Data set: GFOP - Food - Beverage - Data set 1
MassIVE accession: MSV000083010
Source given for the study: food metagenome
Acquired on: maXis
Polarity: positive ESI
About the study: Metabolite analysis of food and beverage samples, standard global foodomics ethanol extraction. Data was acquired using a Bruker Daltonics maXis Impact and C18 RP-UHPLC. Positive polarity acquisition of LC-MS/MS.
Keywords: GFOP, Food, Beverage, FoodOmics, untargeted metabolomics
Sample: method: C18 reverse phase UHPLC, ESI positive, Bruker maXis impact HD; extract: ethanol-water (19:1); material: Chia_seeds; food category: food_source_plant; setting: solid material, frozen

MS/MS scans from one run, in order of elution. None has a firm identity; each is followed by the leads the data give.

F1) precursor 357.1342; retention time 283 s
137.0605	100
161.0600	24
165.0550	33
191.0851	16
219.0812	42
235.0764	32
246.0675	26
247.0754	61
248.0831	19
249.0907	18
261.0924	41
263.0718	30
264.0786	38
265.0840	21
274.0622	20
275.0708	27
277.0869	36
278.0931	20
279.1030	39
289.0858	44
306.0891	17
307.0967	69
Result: [M+H]+ of C20H20O6; a weak lead is Balanophonin, COc1cc(C2Oc3c(OC)cc(C=CC=O)cc3C2CO)ccc1O or something close to it. Confidence 0.51.
Peaks: 307.0967 = C19H15O4+ loss of CH6O2 | 306.0891 = C19H14O4+• | 279.1030 = C18H15O3+ loss of C2H6O3 | 277.0869 = C18H13O3+ loss of C2H8O3 | 275.0708 = C18H11O3+ loss of C2H10O3 | 264.0786 = C17H12O3+• | 263.0718 = C17H11O3+ loss of C3H10O3 | 261.0924 = C18H13O2+ loss of C2H8O4 | 247.0754 = C17H11O2+ loss of C3H10O4 | 235.0764 = C16H11O2+ loss of C4H10O4 | 219.0812 = C16H11O+ loss of C4H10O5 | 165.0550 = C9H9O3+ loss of C11H12O3 | 161.0600 = C10H9O2+ loss of C10H12O4 | 137.0605 = C8H9O2+
Chance of each structure for C20H20O6 [M+H]+: Balanophonin, COc1cc(C2Oc3c(OC)cc(C=CC=O)cc3C2CO)ccc1O: 43% | COc1cc2c(cc1O)-c1c(OC)cc(C=CC=O)cc1C(CO)C2O: 4% | other: 53%

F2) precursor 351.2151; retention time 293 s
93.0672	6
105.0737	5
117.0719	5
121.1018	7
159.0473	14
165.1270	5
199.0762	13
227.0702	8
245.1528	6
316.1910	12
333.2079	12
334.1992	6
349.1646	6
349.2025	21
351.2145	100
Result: Tentative composition C18H32NaO5+. The call may need more than this one scan.

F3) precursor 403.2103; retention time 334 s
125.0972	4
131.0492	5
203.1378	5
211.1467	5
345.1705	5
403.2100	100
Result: Tentative composition C21H32NaO6+. Confidence 0.84.
Peaks: 403.2100 = C21H32NaO6+ (precursor) | 131.0492 = C9H7O+ | 125.0972 = C8H13O+

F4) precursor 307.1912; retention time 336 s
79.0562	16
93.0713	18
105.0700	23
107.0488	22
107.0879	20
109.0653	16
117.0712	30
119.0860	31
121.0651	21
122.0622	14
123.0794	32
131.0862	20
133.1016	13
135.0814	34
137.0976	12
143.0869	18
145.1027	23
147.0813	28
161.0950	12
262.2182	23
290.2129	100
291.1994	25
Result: Tentative composition C18H27O4+. Confidence 0.88.
Peaks: 147.0813 = C10H11O+ loss of C8H16O3 | 145.1027 = C11H13+ loss of C7H14O4 | 143.0869 = C11H11+ loss of C7H16O4 | 137.0976 = C9H13O+ loss of C9H14O3 | 135.0814 = C9H11O+ loss of C9H16O3 | 133.1016 = C10H13+ loss of C8H14O4 | 131.0862 = C10H11+ loss of C8H16O4 | 121.0651 = C8H9O+ loss of C10H18O3 | 119.0860 = C9H11+ loss of C9H16O4 | 117.0712 = C9H9+ loss of C9H18O4 | 109.0653 = C7H9O+ loss of C11H18O3 | 105.0700 = C8H9+ | 93.0713 = C7H9+

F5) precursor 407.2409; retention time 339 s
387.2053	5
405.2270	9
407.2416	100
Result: Tentative composition C21H36NaO6+. This scan alone may not settle the call.

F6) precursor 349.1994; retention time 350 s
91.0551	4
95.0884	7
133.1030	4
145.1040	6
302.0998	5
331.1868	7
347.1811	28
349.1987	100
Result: The ion is C18H30NaO5+. This ion alone may not settle the call.

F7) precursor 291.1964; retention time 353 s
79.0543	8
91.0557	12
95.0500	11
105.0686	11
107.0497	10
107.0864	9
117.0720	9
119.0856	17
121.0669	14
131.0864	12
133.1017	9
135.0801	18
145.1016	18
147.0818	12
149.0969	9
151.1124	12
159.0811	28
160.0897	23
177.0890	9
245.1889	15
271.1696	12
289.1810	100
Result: The ion is C18H27O3+.

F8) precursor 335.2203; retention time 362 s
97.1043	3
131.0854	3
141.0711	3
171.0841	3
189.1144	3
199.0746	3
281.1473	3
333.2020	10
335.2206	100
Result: The ion is C18H32NaO4+. This scan alone may not settle the call.

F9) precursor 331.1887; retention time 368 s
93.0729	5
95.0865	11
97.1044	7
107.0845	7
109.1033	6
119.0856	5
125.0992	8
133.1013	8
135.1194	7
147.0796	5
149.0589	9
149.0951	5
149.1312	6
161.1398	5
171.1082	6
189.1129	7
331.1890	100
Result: Tentative composition C18H28NaO4+. Confidence 0.77.
Peaks: 331.1890 = C18H28NaO4+ (precursor) | 189.1129 = C9H17O4+ loss of C9H11Na | 149.0951 = C8H14NaO+ loss of C10H14O3 | 149.0589 = C7H10NaO2+ loss of C11H18O2 | 147.0796 = C8H12NaO+ loss of C10H16O3 | 133.1013 = C10H13+ loss of C8H15NaO4 | 119.0856 = C9H11+ | 95.0865 = C7H11+

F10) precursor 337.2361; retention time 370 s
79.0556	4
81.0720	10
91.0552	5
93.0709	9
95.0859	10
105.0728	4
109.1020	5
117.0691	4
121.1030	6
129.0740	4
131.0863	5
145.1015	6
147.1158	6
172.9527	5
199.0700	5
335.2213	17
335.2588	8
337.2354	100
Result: By mass alone: 145.1015 C11H13+, 131.0863 C10H11+, 121.1030 C9H13+, 109.1020 C8H13+, 95.0859 C7H11+, 93.0709 C7H9+, 91.0552 C7H7+, 79.0556 C6H7+.

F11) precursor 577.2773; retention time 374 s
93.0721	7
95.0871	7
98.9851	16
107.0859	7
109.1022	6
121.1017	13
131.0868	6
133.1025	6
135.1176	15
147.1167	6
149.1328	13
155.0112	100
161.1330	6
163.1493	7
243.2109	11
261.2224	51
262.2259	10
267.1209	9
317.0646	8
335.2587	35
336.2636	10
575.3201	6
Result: Tentative composition C27H46O11P+. Confidence 0.78.
Peaks: 335.2587 = C21H35O3+ | 317.0646 = C9H18O10P+ | 261.2224 = C18H29O+ | 243.2109 = C18H27+ | 163.1493 = C12H19+ | 161.1330 = C12H17+ | 155.0112 = C3H8O5P+ | 149.1328 = C11H17+ | 135.1176 = C10H15+ | 133.1025 = C10H13+ | 131.0868 = C10H11+ | 121.1017 = C9H13+ | 109.1022 = C8H13+ | 107.0859 = C8H11+ | 98.9851 = H4O4P+ | 95.0871 = C7H11+

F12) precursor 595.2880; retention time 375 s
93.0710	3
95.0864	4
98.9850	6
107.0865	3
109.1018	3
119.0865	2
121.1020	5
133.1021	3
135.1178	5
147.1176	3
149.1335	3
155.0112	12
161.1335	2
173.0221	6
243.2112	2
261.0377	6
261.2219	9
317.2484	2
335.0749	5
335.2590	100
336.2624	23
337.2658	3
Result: Likely the lipid LPI 18:3 (C27H47O12P, [M+H]+). Confidence 0.78.
Peaks: 335.2590 = C21H35O3+ | 335.0749 = C9H20O11P+ | 261.2219 = C18H29O+ | 261.0377 = C6H14O9P+ | 173.0221 = C3H10O6P+ | 155.0112 = C3H8O5P+ | 135.1178 = C10H15+ | 121.1020 = C9H13+ | 98.9850 = H4O4P+ | 95.0864 = C7H11+

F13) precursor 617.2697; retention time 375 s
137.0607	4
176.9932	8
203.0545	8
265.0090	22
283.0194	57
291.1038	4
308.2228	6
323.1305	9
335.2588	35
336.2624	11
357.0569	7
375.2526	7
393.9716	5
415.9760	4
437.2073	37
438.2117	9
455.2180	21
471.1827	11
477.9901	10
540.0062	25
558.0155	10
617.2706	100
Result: Likely formula C27H47O12P ([M+Na]+, ion C27H47NaO12P+). Confidence 0.94.
Peaks: 617.2706 = C27H47NaO12P+ (precursor) | 455.2180 = C21H37NaO7P+ loss of C6H10O5 | 437.2073 = C21H35NaO6P+ loss of C6H12O6 | 375.2526 = C21H36NaO4+ | 357.0569 = C9H19NaO11P+ | 323.1305 = C20H19O4+ | 291.1038 = C19H15O3+ | 283.0194 = C6H13NaO9P+ | 265.0090 = C6H11NaO8P+ | 203.0545 = C6H12NaO6+ | 176.9932 = C3H7NaO5P+ | 137.0607 = C8H9O2+

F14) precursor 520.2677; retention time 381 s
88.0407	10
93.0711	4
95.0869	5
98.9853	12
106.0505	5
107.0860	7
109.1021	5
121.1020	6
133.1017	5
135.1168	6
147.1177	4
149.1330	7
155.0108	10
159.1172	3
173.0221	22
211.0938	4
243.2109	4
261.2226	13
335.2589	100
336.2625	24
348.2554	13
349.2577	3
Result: Likely the lipid LPS 18:3 (C24H42NO9P, [M+H]+). Confidence 0.76.
Peaks: 348.2554 = C21H34NO3+ loss of C3H9O6P | 335.2589 = C21H35O3+ loss of C3H8NO6P | 261.2226 = C18H29O+ | 173.0221 = C3H10O6P+ | 155.0108 = C3H8O5P+ | 149.1330 = C11H17+ | 147.1177 = C11H15+ | 135.1168 = C10H15+ | 133.1017 = C10H13+ | 121.1020 = C9H13+ | 109.1021 = C8H13+ | 107.0860 = C8H11+ | 106.0505 = C3H8NO3+ | 98.9853 = H4O4P+ | 95.0869 = C7H11+ | 88.0407 = C3H6NO2+

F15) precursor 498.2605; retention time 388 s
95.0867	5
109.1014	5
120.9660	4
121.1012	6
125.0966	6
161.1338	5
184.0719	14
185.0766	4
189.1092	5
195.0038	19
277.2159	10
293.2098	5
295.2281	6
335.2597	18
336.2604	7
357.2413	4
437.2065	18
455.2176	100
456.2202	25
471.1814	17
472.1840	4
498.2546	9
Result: Tentatively the lipid LPE 18:3 (C23H42NO7P, [M+Na]+). Confidence 0.61.
Peaks: 455.2176 = C21H37NaO7P+ loss of C2H5N | 437.2065 = C21H35NaO6P+ loss of C2H7NO | 357.2413 = C21H34NaO3+ loss of C2H8NO4P | 293.2098 = C16H30NaO3+ | 277.2159 = C16H30NaO2+ | 195.0038 = C3H9NaO6P+ | 161.1338 = C12H17+ | 125.0966 = C8H13O+ | 121.1012 = C9H13+ | 109.1014 = C8H13+ | 95.0867 = C7H11+

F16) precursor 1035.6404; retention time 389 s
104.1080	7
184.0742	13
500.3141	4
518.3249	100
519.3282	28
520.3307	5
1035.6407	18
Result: Tentative composition C52H97N2O14P2+. Confidence 0.76.
Peaks: 1035.6407 = C52H97N2O14P2+ (precursor) | 184.0742 = C5H15NO4P+ | 104.1080 = C5H14NO+

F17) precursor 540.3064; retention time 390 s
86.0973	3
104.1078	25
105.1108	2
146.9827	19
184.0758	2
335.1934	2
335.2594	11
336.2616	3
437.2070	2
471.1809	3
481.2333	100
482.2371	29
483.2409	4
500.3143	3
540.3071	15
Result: Likely formula C26H48NO7P ([M+Na]+, ion C26H48NNaO7P+). Confidence 0.96.
Peaks: 540.3071 = C26H48NNaO7P+ (precursor) | 481.2333 = C23H39NaO7P+ loss of C3H9N | 146.9827 = C2H5NaO4P+ | 104.1078 = C5H14NO+

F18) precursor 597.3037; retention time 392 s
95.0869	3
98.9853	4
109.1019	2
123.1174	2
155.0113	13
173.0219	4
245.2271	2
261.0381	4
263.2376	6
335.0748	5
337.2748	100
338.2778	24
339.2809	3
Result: Tentatively the lipid LPI 18:2 (C27H49O12P, [M+H]+). Confidence 0.67.
Peaks: 337.2748 = C21H37O3+ | 335.0748 = C9H20O11P+ | 263.2376 = C18H31O+ | 261.0381 = C6H14O9P+ | 173.0219 = C3H10O6P+ | 155.0113 = C3H8O5P+ | 98.9853 = H4O4P+

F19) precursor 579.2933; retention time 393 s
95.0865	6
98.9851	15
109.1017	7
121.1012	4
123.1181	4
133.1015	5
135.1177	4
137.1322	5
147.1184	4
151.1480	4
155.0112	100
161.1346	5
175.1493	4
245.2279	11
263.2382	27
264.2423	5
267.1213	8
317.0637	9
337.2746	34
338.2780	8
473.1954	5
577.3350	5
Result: Tentative composition C27H48O11P+. Likely class: Glycerophospholipids. Confidence 0.80.
Peaks: 337.2746 = C21H37O3+ | 263.2382 = C18H31O+ | 245.2279 = C18H29+ | 161.1346 = C12H17+ | 155.0112 = C3H8O5P+ | 147.1184 = C11H15+ | 135.1177 = C10H15+ | 133.1015 = C10H13+ | 123.1181 = C9H15+ | 109.1017 = C8H13+ | 98.9851 = H4O4P+ | 95.0865 = C7H11+

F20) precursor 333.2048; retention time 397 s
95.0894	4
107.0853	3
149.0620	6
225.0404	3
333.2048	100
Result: The ion is C18H30NaO4+. This ion alone may not settle the call.

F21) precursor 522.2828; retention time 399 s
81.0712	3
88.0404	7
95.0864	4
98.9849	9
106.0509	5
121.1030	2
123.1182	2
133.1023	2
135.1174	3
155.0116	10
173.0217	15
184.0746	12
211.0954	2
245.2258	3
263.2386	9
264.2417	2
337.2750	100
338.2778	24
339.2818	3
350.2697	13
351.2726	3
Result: Likely the lipid LPS 18:2 (C24H44NO9P, [M+H]+). Confidence 0.72.
Peaks: 350.2697 = C21H36NO3+ loss of C3H9O6P | 337.2750 = C21H37O3+ loss of C3H8NO6P | 263.2386 = C18H31O+ | 184.0746 = C5H15NO4P+ | 173.0217 = C3H10O6P+ | 155.0116 = C3H8O5P+ | 106.0509 = C3H8NO3+ | 98.9849 = H4O4P+ | 95.0864 = C7H11+ | 88.0404 = C3H6NO2+

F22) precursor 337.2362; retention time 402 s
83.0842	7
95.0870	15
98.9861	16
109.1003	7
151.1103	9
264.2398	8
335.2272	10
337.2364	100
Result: Tentative composition C18H34NaO4+.
